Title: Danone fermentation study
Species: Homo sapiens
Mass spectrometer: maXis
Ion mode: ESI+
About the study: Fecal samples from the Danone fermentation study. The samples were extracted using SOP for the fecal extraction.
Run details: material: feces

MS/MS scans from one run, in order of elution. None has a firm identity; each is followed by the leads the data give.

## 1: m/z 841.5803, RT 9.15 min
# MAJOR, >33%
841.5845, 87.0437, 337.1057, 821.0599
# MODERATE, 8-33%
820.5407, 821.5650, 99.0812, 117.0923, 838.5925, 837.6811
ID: Low-mass fragments fit 99.0812 C6H11O+, 87.0437 C4H7O2+.

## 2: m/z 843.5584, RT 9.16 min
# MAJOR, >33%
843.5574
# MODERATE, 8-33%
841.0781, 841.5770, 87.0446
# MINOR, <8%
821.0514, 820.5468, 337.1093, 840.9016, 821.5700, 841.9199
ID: Low-mass fragments fit 87.0446 C4H7O2+.

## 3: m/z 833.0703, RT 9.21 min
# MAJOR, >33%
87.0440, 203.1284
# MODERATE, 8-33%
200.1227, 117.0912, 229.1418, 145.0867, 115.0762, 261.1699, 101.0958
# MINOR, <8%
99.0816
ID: Low-mass fragments fit 145.0867 C7H13O3+, 117.0912 C6H13O2+, 87.0440 C4H7O2+.

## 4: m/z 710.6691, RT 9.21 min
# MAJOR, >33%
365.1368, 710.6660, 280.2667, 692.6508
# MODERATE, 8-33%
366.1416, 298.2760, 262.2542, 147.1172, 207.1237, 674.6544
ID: Composition C44H88NO5+; not identified further. This scan alone may not settle the call.

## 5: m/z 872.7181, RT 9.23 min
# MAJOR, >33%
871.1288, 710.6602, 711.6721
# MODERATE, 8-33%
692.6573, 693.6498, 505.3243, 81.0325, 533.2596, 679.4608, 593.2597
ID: Tentative composition C50H98NO10+.

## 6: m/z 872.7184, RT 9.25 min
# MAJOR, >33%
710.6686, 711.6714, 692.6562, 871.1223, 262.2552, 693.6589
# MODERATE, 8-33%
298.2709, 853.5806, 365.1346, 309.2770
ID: Likely formula C50H97NO10 ([M+H]+, ion C50H98NO10+).

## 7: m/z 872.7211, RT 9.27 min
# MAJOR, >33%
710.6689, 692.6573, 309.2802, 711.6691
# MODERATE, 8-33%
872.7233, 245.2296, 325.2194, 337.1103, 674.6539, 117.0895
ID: Likely the lipid HexCer 44:1;O4 (C50H97NO10, [M+H]+). Estimated probability 0.70.
Peak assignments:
309.2802 C20H37O2+
692.6573 C44H86NO4+
710.6689 C44H88NO5+
872.7233 precursor

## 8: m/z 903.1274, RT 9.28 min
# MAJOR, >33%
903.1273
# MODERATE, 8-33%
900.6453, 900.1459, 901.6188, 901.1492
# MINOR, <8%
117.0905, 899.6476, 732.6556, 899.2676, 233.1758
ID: Not annotated.

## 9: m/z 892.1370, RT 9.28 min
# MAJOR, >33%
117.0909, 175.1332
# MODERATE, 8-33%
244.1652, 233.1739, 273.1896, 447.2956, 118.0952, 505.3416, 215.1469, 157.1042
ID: Low-mass fragments fit 117.0909 C6H13O2+.

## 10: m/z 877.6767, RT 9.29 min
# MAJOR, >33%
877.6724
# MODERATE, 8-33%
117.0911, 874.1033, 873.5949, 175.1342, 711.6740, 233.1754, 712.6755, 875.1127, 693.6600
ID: Tentative composition C50H94NaO10+. This ion alone may not settle the call.

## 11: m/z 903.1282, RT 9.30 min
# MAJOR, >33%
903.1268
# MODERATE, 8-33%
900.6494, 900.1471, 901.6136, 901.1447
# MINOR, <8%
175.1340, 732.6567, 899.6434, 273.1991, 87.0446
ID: Low-mass fragments fit 87.0446 C4H7O2+.

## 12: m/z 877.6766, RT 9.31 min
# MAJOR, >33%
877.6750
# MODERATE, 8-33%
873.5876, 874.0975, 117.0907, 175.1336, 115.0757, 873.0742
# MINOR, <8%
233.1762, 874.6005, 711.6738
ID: Composition C50H94NaO10+; not identified further. This ion alone may not settle the call.

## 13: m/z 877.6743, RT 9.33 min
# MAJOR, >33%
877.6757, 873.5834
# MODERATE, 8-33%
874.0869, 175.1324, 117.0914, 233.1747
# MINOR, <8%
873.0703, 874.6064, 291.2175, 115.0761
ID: Composition C50H94NaO10+; not identified further. This ion alone may not settle the call.

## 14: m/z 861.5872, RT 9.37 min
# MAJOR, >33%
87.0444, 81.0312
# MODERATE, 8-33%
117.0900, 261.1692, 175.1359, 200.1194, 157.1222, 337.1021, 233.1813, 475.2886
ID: Low-mass fragments fit 157.1222 C9H17O2+, 87.0444 C4H7O2+.

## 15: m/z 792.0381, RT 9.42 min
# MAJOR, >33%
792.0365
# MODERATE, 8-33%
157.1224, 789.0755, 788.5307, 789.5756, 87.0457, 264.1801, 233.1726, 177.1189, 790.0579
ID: Low-mass fragments fit 157.1224 C9H17O2+.
